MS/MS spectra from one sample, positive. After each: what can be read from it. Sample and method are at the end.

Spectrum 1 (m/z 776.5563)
86.0978 2
146.9815 34
184.0731 100
185.0788 3
421.2861 3
573.4864 5 C37H65O4+
575.5041 8 C37H67O4+
595.4702 17
596.4725 4
597.4873 18
719.4642 7
720.4698 3
721.4762 17
ID: Ion formula probably C45H79NO7P+. RT = 8.8 min

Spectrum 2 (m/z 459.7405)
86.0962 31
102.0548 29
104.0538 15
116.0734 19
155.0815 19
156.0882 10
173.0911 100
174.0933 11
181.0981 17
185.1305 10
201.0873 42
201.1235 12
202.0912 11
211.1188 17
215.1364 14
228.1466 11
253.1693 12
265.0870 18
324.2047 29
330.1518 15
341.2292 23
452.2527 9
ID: Fragments with one fitting formula: 155.0815 C7H11N2O2+, 102.0548 C4H8NO2+, 86.0962 C5H12N+. No formula scored well. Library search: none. RT = 3.7 min

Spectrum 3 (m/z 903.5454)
216.0622 2
280.2631 3
311.2565 41
312.2599 9
391.2238 4
434.2654 22 C21H41NO6P+
435.2696 5
452.2761 100 C21H43NO7P+
453.2789 21
454.2836 4
ID: Ion formula probably C42H85N2O14P2+. RT = 6.2 min

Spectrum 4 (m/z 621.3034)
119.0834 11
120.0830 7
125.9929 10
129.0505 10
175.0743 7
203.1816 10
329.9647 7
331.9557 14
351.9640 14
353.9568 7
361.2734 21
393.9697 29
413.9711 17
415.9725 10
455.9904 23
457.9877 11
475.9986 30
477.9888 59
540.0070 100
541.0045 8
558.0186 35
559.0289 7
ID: Ion formula C29H50O12P+; adduct and structure open. Much of the strong signal is not assigned to this ion. RT = 6.0 min

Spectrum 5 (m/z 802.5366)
86.0953 7
146.9819 45
184.0729 100
284.0030 2
313.2782 2
475.2797 8
597.4874 3
599.5091 4
601.5173 2
619.4741 8
620.4775 6
621.4781 20
622.4879 6
623.5043 7 C41H67O4+
743.4683 6
744.4669 6
745.4767 16
746.4841 5
747.4916 3
802.5286 9 C46H77NO8P+ precursor
ID: Likely the lipid PC 38:8 (C46H76NO8P, [M+H]+). RT = 8.1 min

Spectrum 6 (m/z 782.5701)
146.9802 26
176.0689 15
184.0729 100
185.0768 11
217.1006 6 C17H13+
242.9223 8
244.0908 5
561.5120 5
575.4913 5
597.4888 12 C39H65O4+
780.5500 5
782.5768 5 C44H81NO8P+ precursor
ID: Ion formula probably C44H81NO8P+. Likely class: Glycerophospholipids. RT = 11.9 min

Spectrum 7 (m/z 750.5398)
99.0827 6
121.1062 7
123.1144 7
133.1009 6 C10H13+
145.0993 8
146.9774 10
157.1014 6 C12H13+
184.0736 100
203.1821 22
279.2655 8
292.2988 10 C20H38N+
305.2801 6
361.2737 76 C23H37O3+
362.2783 18
364.2662 6
385.2755 32 C28H35N+•
386.2778 10
387.2849 21
389.3246 8
390.2742 13
609.5319 8
610.5229 10
ID: Ion formula C43H77NO7P+; adduct and structure open. A better scan would help confirm this. RT = 9.1 min

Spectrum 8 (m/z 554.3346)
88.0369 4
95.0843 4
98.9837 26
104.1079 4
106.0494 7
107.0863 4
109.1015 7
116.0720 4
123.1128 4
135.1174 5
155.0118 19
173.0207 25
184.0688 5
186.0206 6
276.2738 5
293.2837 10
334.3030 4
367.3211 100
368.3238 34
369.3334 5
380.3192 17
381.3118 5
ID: Fragments with one fitting formula: 135.1174 C10H15+, 109.1015 C8H13+, 106.0494 C3H8NO3+. No formula scored well. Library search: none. RT = 7.1 min

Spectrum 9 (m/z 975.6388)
104.1072 18 C5H14NO+
184.0737 74
185.0738 5
476.3094 3
482.3198 56
483.3287 16
484.3269 3
494.2536 3
494.3223 100
495.2465 2
495.3275 30
496.3415 7 C31H46NO4+
508.3542 4
516.3034 6
975.6419 18 C45H98N2NaO14P2+ precursor
ID: Ion formula probably C45H98N2NaO14P2+. Another ion of the same compound would help confirm this. RT = 6.3 min

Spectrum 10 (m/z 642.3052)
142.0317 7 C6H8NOS+
144.0110 7 C5H6NO2S+
145.0615 33 C5H9N2O3+
155.0865 7
162.0220 54 C5H8NO3S+
179.0488 100
180.0523 8
181.0424 6 C8H9N2OS+
189.0333 21
197.1299 7
203.1440 10
215.1441 31
233.0573 31
245.0569 6
253.1956 6 C19H25+
281.1904 20 C20H25O+
299.2008 76 C20H27O2+
300.2049 21
308.0925 25
317.2118 13 C20H29O3+
477.2410 7 C25H37N2O5S+
624.2936 7 C30H46N3O9S+
ID: Tentatively prostaglandin A2-S-(R)-glutathione, CCCCCC(O)C=CC1C(SCC(NC(=O)CCC(N)C(=O)O)C(=O)NCC(=O)O)CC(=O)C1CC=CCCCC(=O)O or a related isomer (C30H47N3O10S, [M+H]+). RT = 4.6 min.
Chance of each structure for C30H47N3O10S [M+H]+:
0.28 prostaglandin J2-S-(S)-glutathione, CCCCCC(O)C=CC1C(=O)CC(SCC(NC(=O)CCC(N)C(=O)O)C(=O)NCC(=O)O)C1CC=CCCCC(=O)O
0.18 prostaglandin A2-S-(R)-glutathione, CCCCCC(O)C=CC1C(SCC(NC(=O)CCC(N)C(=O)O)C(=O)NCC(=O)O)CC(=O)C1CC=CCCCC(=O)O
0.54 none of these

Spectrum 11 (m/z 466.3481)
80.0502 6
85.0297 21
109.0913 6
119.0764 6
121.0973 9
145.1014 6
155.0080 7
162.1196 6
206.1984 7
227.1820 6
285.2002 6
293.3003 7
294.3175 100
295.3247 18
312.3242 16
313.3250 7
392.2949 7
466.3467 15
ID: Fragments with one fitting formula: 145.1014 C11H13+, 121.0973 C4H13N2O2+. No formula scored well. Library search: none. RT = 7.4 min

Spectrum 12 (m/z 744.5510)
95.0835 10
104.1071 5 C5H14NO+
156.0103 5
164.0088 7
176.1182 7
184.0732 100
313.2690 7
339.2896 14 C21H39O3+
364.2644 7 C25H34NO+
385.2497 7 C21H38O4P+
395.1993 5
599.5009 19 C39H67O4+
600.5043 9
601.5040 7
601.5350 13
602.5197 9
603.5342 19 C39H71O4+
604.4808 6
604.5389 6
621.4815 6
705.5069 7
741.5533 10
ID: Ion formula probably C41H79NO8P+. RT = 10.2 min

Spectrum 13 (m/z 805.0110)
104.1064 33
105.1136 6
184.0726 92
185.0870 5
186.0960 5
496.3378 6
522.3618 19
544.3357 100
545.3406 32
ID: Fragments with one fitting formula: 105.1136 C3H13N4+, 104.1064 C5H14NO+. No formula scored well. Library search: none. RT = 6.9 min

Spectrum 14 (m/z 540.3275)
86.0939 8
95.0847 4 C7H11+
101.0685 5
102.0542 6 C4H8NO2+
104.1073 16 C5H14NO+
125.0005 7 C2H6O4P+
184.0732 100
185.0791 15
192.9561 5
225.0596 4
285.9708 4
341.3063 11 C24H39N+•
355.3193 6 C22H43O3+
362.1730 4
ID: Likely formula C25H50NO9P ([M+H]+, ion C25H51NO9P+). RT = 7.1 min

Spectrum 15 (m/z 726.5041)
86.0920 2
135.1170 3
143.0902 2
146.9818 30
184.0728 100
185.0777 2
361.2726 14 C23H37O3+
362.2724 4
364.2537 4
521.4593 3
523.4701 4
542.4895 7
543.4355 5
543.4969 3
544.4438 5
545.4496 4
546.4536 2
666.4785 4
667.4351 6 C37H64O8P+
668.4391 3
669.4441 2
726.4993 6 C40H73NO8P+ precursor
ID: Likely formula C40H72NO8P ([M+H]+, ion C40H73NO8P+). Likely class: Glycerophospholipids. A better scan would help confirm this. RT = 8.1 min

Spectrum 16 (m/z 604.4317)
96.0964 4
104.1044 15
105.1081 9
107.0848 4
124.9988 7 C2H6O4P+
167.0358 5
184.0250 5
184.0740 100
185.0734 12
422.3784 4
543.3881 3
604.4314 8 C32H63NO7P+ precursor
ID: Likely formula C32H62NO7P ([M+H]+, ion C32H63NO7P+). RT = 8.5 min

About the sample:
Organism: Mus musculus
Acquired on: maXis
Preparation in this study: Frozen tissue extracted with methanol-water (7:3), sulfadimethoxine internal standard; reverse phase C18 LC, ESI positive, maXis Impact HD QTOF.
Sample: treatment: gavage of Glycocholic acid; background: antibiotic treated (ampicillin, vancomycin, neomycin, metronidazole); health: healthy; extract: methanol-water (7:3); method: C18 reverse phase, ESI positive, maXis Impact HD; material: colon
Data set: Antibiotic Mice All Tissue
